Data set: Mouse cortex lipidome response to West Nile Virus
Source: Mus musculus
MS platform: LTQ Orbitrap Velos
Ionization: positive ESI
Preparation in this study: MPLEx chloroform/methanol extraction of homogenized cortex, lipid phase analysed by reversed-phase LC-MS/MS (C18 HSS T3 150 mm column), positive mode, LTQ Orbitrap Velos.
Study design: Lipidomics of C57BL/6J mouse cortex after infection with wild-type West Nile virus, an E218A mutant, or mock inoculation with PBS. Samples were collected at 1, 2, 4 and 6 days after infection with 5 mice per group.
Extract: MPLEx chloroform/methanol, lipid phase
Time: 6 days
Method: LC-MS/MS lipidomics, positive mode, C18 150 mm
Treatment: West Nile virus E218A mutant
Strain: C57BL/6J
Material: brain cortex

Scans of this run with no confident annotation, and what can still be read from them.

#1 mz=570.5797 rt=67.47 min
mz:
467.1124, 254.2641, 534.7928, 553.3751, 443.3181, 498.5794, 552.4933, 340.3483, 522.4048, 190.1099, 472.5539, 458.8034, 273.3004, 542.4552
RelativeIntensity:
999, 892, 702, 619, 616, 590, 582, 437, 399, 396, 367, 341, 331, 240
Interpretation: Tentative composition C36H76NO3+. This scan alone may not settle the call.

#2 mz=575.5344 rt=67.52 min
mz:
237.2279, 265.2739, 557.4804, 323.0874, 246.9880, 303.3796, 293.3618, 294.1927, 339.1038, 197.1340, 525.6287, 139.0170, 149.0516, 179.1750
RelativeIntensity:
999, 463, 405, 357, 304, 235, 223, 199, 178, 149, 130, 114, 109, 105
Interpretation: Tentative composition C36H72NaO3+. Another ion of the same compound would help confirm this.

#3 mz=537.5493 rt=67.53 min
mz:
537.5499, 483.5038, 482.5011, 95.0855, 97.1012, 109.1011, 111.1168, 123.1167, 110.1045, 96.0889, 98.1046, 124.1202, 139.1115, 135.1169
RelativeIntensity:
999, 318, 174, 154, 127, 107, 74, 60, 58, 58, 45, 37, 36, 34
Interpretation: Fragments with one fitting formula: 139.1115 C9H15O+, 135.1169 C10H15+, 123.1167 C9H15+, 111.1168 C8H15+, 109.1011 C8H13+, 97.1012 C7H13+, 95.0855 C7H11+. No confident formula. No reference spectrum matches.

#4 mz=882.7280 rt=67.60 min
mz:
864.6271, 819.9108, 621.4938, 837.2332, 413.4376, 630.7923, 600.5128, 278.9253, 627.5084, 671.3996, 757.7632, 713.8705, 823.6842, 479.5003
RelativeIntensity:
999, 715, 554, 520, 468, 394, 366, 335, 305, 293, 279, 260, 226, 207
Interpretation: Composition C59H96NO4+; not identified further. This scan alone may not settle the call.

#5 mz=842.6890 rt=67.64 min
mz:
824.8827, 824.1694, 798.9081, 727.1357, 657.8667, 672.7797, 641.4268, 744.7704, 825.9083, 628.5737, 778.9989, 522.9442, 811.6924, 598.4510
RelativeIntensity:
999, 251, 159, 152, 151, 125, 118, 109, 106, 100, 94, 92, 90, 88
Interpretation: Tentative composition C49H95NO7P+. What was isolated is the M+2 isotope of that ion.

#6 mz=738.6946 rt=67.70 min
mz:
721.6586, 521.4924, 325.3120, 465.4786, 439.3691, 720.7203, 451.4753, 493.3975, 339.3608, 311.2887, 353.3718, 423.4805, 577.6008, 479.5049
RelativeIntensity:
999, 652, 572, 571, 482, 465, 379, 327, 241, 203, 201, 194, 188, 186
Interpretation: Tentative composition C46H92NO5+.

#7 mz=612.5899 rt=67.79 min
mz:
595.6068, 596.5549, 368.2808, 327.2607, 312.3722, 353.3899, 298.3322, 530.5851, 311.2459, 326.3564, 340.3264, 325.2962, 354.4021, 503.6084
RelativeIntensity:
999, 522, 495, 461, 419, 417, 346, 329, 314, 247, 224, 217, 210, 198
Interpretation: Tentative composition C38H78NO4+. Some main peaks are unassigned, so the spectrum may be mixed.

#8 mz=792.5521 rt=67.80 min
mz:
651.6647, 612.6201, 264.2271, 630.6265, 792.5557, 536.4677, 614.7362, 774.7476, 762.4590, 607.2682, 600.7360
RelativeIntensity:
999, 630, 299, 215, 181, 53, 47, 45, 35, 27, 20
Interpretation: Composition C45H79NO8P+; not identified further. This scan alone may not settle the call. Some main peaks are unassigned, so the spectrum may be mixed.

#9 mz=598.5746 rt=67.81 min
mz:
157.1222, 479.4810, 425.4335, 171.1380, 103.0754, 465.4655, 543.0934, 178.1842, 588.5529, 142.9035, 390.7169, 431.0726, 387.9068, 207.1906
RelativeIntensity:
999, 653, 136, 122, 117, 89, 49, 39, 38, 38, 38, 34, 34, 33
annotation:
C9H17O2+, C32H63O2+, C28H57O2+, C10H19O2+, C5H11O2+, C31H61O2+, -, -, -, -, -, -, -, -
Interpretation: Tentative composition C37H76NO4+.

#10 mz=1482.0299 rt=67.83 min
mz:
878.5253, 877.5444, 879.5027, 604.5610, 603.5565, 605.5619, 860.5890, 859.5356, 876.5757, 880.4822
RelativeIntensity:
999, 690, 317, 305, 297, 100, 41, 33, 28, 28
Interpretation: Tentative composition C81H150NaO17P2+. What was isolated is the M+2 isotope of that ion.

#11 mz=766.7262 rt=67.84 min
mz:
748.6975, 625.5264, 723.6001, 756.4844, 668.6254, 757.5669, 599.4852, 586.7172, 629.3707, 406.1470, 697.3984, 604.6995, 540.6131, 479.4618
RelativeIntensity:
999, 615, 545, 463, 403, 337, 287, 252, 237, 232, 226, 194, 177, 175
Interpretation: Tentative composition C48H96NO5+.

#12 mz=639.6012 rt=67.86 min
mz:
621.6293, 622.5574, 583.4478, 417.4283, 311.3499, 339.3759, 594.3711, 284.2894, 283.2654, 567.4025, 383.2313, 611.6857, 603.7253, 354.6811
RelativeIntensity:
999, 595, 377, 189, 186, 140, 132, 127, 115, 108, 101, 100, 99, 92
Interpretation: Tentative composition C39H79N2O4+. Another ion of the same compound would help confirm this.

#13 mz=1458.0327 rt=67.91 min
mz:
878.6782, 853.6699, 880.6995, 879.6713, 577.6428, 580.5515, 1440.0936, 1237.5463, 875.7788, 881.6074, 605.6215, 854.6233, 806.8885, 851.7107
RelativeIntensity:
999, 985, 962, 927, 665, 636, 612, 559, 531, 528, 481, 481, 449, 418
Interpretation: Tentative composition C81H151O17P2+. Another ion of the same compound would help confirm this. Some main peaks are unassigned, so the spectrum may be mixed.

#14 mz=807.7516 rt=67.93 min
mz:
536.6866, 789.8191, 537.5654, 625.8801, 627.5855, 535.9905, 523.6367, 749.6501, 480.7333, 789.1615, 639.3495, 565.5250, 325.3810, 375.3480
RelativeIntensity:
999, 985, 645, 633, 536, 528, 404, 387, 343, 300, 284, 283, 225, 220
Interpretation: Tentative composition C50H99N2O5+. Another ion of the same compound would help confirm this.

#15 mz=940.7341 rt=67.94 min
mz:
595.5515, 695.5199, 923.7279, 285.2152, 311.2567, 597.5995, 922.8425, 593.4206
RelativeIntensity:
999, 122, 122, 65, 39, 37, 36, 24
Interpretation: Tentative composition C61H98NO6+.

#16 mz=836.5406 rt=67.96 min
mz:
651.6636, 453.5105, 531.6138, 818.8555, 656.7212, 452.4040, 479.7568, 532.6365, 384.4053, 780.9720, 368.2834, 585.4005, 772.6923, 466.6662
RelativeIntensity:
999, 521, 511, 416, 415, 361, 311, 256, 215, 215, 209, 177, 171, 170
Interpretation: Composition C46H79NO10P+; not identified further. This scan alone may not settle the call.

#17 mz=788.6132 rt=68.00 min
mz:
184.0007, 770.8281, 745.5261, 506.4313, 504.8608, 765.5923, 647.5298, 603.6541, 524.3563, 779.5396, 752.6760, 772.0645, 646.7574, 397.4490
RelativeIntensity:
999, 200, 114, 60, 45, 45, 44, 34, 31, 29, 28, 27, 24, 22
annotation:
C3H7NO6P+, -, -, C28H61NO4P+, -, -, -, -, -, -, -, -, -, -
Interpretation: A weak lead: PC 36:1, C44H86NO8P, [M+H]+.

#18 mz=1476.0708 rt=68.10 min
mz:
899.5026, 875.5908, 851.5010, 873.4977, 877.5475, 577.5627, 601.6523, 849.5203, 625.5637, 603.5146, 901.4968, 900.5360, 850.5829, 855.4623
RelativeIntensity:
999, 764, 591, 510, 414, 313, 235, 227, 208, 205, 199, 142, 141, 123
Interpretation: Tentative composition C81H154NO17P2+. What was isolated is the M+1 isotope of that ion.

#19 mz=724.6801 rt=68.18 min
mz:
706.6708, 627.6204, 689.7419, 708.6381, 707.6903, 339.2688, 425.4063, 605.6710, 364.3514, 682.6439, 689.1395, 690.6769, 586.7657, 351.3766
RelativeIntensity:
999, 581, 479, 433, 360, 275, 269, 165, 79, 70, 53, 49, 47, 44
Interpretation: A weak lead: Cer 45:1;O4, C45H89NO5, [M+H]+.

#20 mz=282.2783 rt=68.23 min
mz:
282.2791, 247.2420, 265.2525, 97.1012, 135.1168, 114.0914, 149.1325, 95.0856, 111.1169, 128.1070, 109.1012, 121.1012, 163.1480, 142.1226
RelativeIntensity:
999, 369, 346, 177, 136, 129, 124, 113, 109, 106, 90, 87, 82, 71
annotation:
precursor, C18H31+ loss of H2O + NH3, C18H33O+ loss of NH3, C7H13+, C10H15+, C6H12NO+, C11H17+, C7H11+, C8H15+, C7H14NO+, C8H13+, C9H13+, -, C8H16NO+
Interpretation: A weak lead: FA 18:1 amide, C18H35NO, [M+H]+.

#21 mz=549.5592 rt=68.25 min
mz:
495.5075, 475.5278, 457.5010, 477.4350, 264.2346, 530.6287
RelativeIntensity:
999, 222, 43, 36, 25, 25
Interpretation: Tentative composition C37H73O2+. This scan alone may not settle the call. Some main peaks are unassigned, so the spectrum may be mixed.

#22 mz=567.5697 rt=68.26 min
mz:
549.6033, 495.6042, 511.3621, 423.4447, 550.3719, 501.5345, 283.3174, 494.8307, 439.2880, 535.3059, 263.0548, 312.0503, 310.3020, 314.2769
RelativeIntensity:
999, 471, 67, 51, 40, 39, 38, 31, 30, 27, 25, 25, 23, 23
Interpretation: Tentative composition C37H75O3+. This scan alone may not settle the call.

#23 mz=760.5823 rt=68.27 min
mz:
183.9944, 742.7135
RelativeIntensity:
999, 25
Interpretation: Likely the lipid PC 34:1 (C42H82NO8P, [M+H]+).

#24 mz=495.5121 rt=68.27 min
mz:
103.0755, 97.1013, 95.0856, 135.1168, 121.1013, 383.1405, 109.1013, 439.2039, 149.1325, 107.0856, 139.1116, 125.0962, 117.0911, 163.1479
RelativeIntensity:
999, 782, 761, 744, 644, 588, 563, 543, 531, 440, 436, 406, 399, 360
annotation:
C5H11O2+, C7H13+, C7H11+, C10H15+, C9H13+, -, C8H13+, -, C11H17+, C8H11+, C9H15O+, C8H13O+, C6H13O2+, C12H19+
Interpretation: Tentative composition C33H67O2+.

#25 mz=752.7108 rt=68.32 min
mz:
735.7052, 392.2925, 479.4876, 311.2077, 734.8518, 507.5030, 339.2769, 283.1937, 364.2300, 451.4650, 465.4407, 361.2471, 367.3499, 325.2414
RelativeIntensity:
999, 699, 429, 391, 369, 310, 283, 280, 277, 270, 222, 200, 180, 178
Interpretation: Tentative composition C47H94NO5+.

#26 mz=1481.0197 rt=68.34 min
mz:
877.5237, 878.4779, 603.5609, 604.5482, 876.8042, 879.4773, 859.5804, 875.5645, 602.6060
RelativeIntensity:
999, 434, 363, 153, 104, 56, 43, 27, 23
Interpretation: Tentative composition C81H150NaO17P2+. What was isolated is the M+1 isotope of that ion.

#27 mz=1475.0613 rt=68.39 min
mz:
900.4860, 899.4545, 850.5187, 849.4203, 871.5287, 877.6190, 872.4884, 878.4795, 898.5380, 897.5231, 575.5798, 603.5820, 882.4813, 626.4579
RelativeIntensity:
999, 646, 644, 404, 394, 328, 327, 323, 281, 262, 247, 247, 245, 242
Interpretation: Tentative composition C81H154NO17P2+. This scan alone may not settle the call. Some main peaks are unassigned, so the spectrum may be mixed.

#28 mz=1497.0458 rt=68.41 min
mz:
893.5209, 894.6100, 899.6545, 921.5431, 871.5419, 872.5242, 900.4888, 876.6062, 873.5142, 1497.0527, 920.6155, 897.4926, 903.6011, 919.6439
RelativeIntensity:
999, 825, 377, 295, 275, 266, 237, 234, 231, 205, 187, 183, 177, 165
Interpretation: Tentative composition C81H153NNaO17P2+. Another ion of the same compound would help confirm this. Some main peaks are unassigned, so the spectrum may be mixed.

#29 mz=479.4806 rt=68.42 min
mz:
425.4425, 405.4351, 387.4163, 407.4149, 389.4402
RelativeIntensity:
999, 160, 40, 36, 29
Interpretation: Tentative composition C32H63O2+. This scan alone may not settle the call.
